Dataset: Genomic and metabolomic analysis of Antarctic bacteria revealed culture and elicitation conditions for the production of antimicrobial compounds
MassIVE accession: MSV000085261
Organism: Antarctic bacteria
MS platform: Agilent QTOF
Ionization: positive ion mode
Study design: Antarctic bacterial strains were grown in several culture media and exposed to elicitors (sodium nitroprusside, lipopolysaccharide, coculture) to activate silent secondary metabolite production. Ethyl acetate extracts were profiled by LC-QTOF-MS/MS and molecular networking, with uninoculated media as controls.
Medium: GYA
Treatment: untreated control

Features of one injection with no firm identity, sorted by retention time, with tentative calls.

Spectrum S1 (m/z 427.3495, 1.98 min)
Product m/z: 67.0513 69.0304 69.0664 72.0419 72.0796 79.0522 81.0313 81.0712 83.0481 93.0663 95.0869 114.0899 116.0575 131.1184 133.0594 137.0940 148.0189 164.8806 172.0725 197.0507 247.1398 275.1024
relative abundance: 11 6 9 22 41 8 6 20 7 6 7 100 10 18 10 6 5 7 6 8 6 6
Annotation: Small ions: 81.0712 C6H9+, 72.0796 C4H10N+. Tentative formulas, best first: C24H47N2O4+ 0.12. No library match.

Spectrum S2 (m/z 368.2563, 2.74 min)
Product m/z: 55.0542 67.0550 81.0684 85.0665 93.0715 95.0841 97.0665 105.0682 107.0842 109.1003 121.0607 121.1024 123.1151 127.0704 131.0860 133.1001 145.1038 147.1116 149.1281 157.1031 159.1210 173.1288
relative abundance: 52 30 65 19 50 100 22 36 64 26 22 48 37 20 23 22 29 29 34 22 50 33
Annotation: Small ions: 121.1024 C9H13+, 67.0550 C5H7+, 55.0542 C4H7+. No formula scored well. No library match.

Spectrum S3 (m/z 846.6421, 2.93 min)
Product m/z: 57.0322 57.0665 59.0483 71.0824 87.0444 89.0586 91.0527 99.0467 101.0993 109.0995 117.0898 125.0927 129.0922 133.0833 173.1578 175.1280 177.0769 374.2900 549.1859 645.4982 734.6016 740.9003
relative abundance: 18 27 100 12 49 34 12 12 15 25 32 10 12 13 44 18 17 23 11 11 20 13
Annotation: Small ions: 129.0922 C7H13O2+, 89.0586 C4H9O2+, 87.0444 C4H7O2+, 59.0483 C3H7O+, 57.0322 C3H5O+. No formula scored well. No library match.
